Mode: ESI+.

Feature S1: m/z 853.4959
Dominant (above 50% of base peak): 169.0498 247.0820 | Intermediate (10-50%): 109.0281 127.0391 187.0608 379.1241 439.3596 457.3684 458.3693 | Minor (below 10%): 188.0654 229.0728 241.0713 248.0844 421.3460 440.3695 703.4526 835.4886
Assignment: Ion C45H73O15+, likely [M+H]+ of C45H72O15; structure open. (p = 0.89). RT = 5.1 min.
Peak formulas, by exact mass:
  m/z 703.4526 C44H63O7+
  m/z 457.3684 C30H49O3+
  m/z 421.3460 C30H45O+
  m/z 379.1241 C15H23O11+
  m/z 247.0820 C10H15O7+
  m/z 241.0713 C11H13O6+
  m/z 169.0498 C8H9O4+
  m/z 127.0391 C6H7O3+
  m/z 109.0281 C6H5O2+

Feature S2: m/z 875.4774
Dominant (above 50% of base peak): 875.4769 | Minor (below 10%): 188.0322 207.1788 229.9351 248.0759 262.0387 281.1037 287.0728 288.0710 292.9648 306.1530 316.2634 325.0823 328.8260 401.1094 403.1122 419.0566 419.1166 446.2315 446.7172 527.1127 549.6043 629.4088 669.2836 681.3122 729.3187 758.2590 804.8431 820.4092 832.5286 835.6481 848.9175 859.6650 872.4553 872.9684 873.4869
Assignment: Tentative composition C45H72NaO15+. RT = 5.1 min

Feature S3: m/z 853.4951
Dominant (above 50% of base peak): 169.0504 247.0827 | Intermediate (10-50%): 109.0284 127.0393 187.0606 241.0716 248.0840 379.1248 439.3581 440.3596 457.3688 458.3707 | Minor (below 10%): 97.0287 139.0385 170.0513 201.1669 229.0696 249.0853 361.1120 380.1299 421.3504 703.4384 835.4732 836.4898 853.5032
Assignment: Ion C45H73O15+, likely [M+H]+ of C45H72O15; structure open. RT = 5.1 min

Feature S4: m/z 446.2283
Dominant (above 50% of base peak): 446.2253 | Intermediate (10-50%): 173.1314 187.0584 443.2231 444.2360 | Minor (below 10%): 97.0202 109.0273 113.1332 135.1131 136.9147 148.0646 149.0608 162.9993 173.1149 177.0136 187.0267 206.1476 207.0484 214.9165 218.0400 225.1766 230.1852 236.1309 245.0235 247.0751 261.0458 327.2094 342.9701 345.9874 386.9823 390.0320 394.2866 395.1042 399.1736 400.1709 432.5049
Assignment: By mass alone: 173.1314 C13H17+. RT = 5.1 min

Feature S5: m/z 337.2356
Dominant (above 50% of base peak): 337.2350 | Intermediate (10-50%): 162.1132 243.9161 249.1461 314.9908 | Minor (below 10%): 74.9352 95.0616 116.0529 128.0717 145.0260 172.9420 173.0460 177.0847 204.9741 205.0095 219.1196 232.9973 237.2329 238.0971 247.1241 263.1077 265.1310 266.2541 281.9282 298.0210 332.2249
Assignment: Tentative composition C20H33O4+. This scan alone may not settle the call. RT = 5.1 min

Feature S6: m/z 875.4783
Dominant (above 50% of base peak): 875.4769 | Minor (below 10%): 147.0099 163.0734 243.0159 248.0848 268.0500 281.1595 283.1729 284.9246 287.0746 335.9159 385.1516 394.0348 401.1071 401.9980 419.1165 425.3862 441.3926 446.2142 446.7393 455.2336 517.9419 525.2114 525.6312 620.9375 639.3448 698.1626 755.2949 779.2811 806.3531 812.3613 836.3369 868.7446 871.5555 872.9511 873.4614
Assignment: Tentative composition C45H72NaO15+. This scan alone may not settle the call. RT = 5.1 min

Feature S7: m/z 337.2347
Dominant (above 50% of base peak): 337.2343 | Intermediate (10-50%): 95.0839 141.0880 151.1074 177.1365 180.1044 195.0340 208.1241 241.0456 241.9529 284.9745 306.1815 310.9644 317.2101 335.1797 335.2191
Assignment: Tentative composition C18H34NaO4+. This ion alone may not settle the call. RT = 5.1 min

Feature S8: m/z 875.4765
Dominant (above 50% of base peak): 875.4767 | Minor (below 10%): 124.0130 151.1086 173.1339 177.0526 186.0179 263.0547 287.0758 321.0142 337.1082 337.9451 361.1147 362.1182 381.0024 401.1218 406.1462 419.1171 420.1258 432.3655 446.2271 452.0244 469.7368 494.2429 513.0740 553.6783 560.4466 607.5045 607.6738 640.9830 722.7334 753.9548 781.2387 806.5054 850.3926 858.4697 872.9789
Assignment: Tentative composition C45H72NaO15+. RT = 5.1 min

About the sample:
Organism or sample type: Homo sapiens
Mass spectrometer: impact
Study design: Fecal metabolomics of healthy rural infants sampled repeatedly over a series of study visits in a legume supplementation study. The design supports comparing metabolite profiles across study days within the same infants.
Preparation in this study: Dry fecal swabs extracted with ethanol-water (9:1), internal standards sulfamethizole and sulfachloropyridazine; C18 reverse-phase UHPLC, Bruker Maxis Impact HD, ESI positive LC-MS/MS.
Clinical group: healthy
Time: day 0
Extract: ethanol-water (9:1)
Method: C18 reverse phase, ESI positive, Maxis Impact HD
Material: feces
Dataset: Malawi Legume Study
